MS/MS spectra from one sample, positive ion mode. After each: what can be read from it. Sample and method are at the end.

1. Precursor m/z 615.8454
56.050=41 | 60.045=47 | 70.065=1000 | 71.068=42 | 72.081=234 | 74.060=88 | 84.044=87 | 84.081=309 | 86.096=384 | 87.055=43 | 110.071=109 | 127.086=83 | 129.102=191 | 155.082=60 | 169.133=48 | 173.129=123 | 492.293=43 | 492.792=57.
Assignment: Fragments with one fitting formula: 173.129 C8H17N2O2+, 155.082 C7H11N2O2+, 129.102 C6H13N2O+, 127.086 C6H11N2O+, 110.071 C5H8N3+, 86.096 C5H12N+, 84.081 C5H10N+, 84.044 C4H6NO+, 74.060 C3H8NO+, 72.081 C4H10N+, 70.065 C4H8N+. Elutes at 244 s.

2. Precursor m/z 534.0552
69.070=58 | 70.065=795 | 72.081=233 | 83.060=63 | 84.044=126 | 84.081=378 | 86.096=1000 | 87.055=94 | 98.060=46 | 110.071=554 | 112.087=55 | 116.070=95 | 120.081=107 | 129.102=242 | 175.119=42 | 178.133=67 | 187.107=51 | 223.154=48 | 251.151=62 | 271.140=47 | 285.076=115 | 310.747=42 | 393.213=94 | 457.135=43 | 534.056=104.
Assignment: Fragments with one fitting formula: 129.102 C6H13N2O+, 120.081 C8H10N+, 116.070 C5H10NO2+, 112.087 C5H10N3+, 110.071 C5H8N3+, 87.055 C3H7N2O+, 86.096 C5H12N+, 84.081 C5H10N+, 84.044 C4H6NO+, 83.060 C4H7N2+, 72.081 C4H10N+, 70.065 C4H8N+, 69.070 C5H9+. Elutes at 250 s.

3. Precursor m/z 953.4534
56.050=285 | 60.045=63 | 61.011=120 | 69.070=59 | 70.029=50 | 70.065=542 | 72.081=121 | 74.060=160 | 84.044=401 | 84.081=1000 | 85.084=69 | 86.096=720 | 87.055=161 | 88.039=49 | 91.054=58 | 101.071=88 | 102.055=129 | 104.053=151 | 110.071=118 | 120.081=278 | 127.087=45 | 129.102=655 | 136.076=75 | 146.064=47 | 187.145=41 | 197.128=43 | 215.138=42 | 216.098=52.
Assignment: Fragments with one fitting formula: 136.076 C8H10NO+, 129.102 C6H13N2O+, 120.081 C8H10N+, 110.071 C5H8N3+, 102.055 C4H8NO2+, 101.071 C4H9N2O+, 91.054 C7H7+, 87.055 C3H7N2O+, 86.096 C5H12N+, 84.081 C5H10N+, 84.044 C4H6NO+, 74.060 C3H8NO+, 72.081 C4H10N+, 70.065 C4H8N+, 70.029 C3H4NO+, 69.070 C5H9+, 60.045 C2H6NO+, 56.050 C3H6N+. Elutes at 281 s.

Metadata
Organism or sample type: Mus musculus
Instrument: Q Exactive
Study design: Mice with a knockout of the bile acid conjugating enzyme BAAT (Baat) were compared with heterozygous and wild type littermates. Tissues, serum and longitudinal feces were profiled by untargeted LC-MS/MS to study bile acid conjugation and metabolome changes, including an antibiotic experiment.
Material: ileum
Extract: 70% methanol
Study: BAAT knockout mouse metabolome
Keywords: Mouse, bile acid, BAAT
Repository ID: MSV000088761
